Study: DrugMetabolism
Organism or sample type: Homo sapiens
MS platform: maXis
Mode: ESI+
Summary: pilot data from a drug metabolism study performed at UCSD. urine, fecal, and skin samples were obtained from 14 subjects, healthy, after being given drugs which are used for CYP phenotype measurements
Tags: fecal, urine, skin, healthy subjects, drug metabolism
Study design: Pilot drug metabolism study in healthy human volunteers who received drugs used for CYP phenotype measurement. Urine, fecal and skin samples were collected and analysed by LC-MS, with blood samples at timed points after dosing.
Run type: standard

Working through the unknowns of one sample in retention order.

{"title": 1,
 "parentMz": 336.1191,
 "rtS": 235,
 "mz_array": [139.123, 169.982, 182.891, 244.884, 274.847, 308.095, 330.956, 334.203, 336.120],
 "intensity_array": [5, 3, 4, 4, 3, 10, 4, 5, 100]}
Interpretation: Ion formula C18H19NNaO4+; adduct and structure open. Another ion of the same compound would help confirm this.

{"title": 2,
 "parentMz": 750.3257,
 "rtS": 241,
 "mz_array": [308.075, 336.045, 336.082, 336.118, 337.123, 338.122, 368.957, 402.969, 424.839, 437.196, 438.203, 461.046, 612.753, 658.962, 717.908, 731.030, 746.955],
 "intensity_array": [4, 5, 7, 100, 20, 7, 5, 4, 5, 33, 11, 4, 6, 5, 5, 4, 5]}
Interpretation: Formula candidates: C44H48NO10+ (score 0.26, explains 63%).

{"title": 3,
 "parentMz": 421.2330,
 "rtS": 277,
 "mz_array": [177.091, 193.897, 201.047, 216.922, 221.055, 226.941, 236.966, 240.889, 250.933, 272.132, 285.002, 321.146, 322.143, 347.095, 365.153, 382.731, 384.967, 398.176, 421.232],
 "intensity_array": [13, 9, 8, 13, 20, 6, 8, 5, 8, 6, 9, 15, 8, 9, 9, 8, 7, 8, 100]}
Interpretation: Tentatively Tri(butoxyethyl)phosphate, CCCCOCCOP(=O)(OCCOCCCC)OCCOCCCC (C18H39O7P, [M+Na]+).

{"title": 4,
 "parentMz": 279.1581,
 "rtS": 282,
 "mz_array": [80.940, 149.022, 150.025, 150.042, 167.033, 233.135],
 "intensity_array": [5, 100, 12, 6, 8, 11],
 "assignment": ["", "C8H5O3+", "", "", "C8H7O4+", ""]}
Interpretation: Ion C16H23O4+, likely [M+H]+ of C16H22O4; structure open. Class: Benzene and substituted derivatives. This scan alone may not settle the call.
Structure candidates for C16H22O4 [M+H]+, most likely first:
- 30% Dibutyl phthalate, CCCCOC(=O)c1ccccc1C(=O)OCCCC
- 13% Diisobutyl phthalate, CC(C)COC(=O)c1ccccc1C(=O)OCC(C)C
- 3% MEHP, CCCCC(CC)COC(=O)c1ccccc1C(=O)O
- 54% something else

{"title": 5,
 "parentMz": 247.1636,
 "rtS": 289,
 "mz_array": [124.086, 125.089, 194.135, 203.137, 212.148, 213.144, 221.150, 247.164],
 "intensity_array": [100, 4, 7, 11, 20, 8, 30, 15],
 "assignment": ["C6H10N3+", "", "", "", "", "", "C10H17N6+ (C2H2 lost)", "C12H19N6+ precursor"]}
Interpretation: Best ion formula, uncertain: C12H19N6+. This scan alone may not settle the call.

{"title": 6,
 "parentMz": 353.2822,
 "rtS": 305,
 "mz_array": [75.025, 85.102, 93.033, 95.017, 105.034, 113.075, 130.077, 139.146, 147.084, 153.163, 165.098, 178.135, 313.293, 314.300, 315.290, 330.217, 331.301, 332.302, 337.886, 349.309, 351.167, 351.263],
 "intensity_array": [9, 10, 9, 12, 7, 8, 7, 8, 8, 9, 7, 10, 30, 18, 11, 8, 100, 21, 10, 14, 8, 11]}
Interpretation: By mass alone: 153.163 C11H21+, 139.146 C10H19+, 85.102 C6H13+.

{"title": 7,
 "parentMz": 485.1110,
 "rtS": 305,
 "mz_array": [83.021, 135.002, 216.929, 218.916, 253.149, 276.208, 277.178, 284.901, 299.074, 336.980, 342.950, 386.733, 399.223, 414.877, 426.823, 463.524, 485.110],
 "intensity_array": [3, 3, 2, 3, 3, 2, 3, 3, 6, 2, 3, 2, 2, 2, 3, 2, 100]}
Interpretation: Best ion formula, uncertain: C23H21F3N2NaO3S+. Another ion of the same compound would help confirm this.

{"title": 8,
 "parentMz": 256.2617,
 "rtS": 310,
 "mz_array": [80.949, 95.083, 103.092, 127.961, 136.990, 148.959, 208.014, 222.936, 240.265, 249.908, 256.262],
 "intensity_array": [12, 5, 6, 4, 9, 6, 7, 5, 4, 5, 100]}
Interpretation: Best ion formula, uncertain: C16H34NO+. This scan alone may not settle the call.

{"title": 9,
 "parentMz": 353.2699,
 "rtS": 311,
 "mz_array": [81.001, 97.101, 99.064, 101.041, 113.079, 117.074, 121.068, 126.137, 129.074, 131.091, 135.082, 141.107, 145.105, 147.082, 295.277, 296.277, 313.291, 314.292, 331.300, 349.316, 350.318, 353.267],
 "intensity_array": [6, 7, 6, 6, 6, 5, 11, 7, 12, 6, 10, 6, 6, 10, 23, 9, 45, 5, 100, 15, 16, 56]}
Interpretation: Best ion formula, uncertain: C19H38NaO4+. Another ion of the same compound would help confirm this. Some main peaks are unassigned, so the spectrum may be mixed.

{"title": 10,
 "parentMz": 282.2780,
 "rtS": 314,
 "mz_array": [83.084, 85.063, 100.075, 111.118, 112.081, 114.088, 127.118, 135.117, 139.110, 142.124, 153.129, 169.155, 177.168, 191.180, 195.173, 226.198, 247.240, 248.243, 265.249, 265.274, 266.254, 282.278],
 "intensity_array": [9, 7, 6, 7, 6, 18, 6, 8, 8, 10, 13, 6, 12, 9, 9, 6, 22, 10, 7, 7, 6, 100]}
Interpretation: Ion C18H36NO+, likely [M+H]+ of C18H35NO; structure open.

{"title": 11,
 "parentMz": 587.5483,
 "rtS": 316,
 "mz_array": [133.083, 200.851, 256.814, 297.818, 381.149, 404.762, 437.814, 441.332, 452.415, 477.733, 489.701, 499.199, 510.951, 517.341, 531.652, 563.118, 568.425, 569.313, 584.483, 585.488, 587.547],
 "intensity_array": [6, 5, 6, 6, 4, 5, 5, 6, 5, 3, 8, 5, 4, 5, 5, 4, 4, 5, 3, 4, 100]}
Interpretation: Best ion formula, uncertain: C36H72N2NaO2+. Another ion of the same compound would help confirm this.

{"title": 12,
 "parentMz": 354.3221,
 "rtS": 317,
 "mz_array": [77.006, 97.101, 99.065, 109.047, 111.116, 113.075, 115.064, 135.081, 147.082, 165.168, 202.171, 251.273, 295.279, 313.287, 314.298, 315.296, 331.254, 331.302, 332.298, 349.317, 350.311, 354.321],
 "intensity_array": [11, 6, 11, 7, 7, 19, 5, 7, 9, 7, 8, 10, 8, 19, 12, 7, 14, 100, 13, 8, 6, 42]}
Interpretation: By mass alone: 111.116 C8H15+, 109.047 C3H9O4+, 97.101 C7H13+.

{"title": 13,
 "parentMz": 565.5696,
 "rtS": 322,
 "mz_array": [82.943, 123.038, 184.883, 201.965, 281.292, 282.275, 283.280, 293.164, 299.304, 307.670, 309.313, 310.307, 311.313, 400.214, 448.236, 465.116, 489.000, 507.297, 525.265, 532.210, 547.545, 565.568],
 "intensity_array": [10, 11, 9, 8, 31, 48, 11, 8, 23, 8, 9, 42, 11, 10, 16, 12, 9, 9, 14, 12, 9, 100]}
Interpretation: Ion formula C36H73N2O2+; adduct and structure open. This scan alone may not settle the call.

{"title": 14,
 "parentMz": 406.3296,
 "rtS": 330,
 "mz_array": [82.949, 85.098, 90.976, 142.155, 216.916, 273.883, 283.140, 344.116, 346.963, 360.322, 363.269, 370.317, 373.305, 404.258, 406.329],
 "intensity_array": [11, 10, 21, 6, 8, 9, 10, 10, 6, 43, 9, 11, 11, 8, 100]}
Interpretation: Best ion formula, uncertain: C25H44NO3+. This scan alone may not settle the call.

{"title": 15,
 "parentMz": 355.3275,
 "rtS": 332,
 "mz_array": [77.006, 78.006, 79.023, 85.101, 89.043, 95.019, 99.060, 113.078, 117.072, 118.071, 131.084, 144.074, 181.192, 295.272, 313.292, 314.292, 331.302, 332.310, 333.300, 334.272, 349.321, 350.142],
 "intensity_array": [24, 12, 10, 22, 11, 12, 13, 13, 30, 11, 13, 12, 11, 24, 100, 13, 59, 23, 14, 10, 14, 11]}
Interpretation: By mass alone: 85.101 C6H13+.

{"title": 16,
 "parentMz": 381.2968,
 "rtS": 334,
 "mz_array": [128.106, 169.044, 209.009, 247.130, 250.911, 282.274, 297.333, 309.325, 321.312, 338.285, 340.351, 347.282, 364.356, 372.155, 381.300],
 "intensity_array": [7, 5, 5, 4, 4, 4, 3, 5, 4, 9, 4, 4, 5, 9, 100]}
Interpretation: Best ion formula, uncertain: C21H42NaO4+. Another ion of the same compound would help confirm this.

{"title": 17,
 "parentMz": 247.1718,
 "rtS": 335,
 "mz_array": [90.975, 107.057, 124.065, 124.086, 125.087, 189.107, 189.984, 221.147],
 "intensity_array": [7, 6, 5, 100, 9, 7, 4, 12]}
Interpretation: Best ion formula, uncertain: C16H23O2+. This scan alone may not settle the call. Some main peaks are unassigned, so the spectrum may be mixed.

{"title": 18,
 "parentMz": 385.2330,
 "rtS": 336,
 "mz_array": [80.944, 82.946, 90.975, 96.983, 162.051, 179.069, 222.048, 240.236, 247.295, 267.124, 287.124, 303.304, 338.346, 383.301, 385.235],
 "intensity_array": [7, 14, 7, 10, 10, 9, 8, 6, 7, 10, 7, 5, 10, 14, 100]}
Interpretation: Ion formula C22H34NaO4+; adduct and structure open. Another ion of the same compound would help confirm this.

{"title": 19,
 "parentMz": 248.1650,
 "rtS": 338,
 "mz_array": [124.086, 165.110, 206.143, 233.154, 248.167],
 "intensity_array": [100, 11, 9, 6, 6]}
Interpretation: Formula candidates: C15H22NO2+ (score 0.62, explains 57%). The first would be C15H21NO2 as [M+H]+.

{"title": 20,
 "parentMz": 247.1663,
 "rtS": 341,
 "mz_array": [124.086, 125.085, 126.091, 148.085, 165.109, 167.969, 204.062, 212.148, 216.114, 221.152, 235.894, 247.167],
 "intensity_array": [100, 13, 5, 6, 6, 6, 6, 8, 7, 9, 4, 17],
 "assignment": ["C6H10N3+", "", "", "C8H10N3+ (C4H9N3 lost)", "", "", "", "", "", "", "", "C12H19N6+ precursor"]}
Interpretation: Best ion formula, uncertain: C12H19N6+. This scan alone may not settle the call.

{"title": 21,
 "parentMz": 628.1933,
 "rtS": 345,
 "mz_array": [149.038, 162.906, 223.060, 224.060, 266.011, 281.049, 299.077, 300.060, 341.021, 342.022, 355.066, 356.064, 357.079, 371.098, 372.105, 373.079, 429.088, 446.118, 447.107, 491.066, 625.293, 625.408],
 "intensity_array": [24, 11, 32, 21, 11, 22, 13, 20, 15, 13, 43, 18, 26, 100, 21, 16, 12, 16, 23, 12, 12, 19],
 "assignment": ["", "", "C11H11O5+", "", "C7H8NO10+", "C9H13O10+", "C13H15O8+", "", "", "", "C15H15O10+", "C7H18NO15+", "C15H17O10+", "C16H19O10+", "C19H18NO7+", "", "", "", "", "C18H19O16+", "", ""]}
Interpretation: Best ion formula, uncertain: C27H34NO16+. This scan alone may not settle the call.

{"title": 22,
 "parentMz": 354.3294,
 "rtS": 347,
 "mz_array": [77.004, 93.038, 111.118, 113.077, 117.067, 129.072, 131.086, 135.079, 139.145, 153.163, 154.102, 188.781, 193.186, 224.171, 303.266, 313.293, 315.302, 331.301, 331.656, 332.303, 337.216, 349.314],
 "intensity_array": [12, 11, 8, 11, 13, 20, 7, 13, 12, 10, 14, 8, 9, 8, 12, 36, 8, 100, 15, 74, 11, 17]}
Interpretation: By mass alone: 153.163 C11H21+, 111.118 C8H15+.
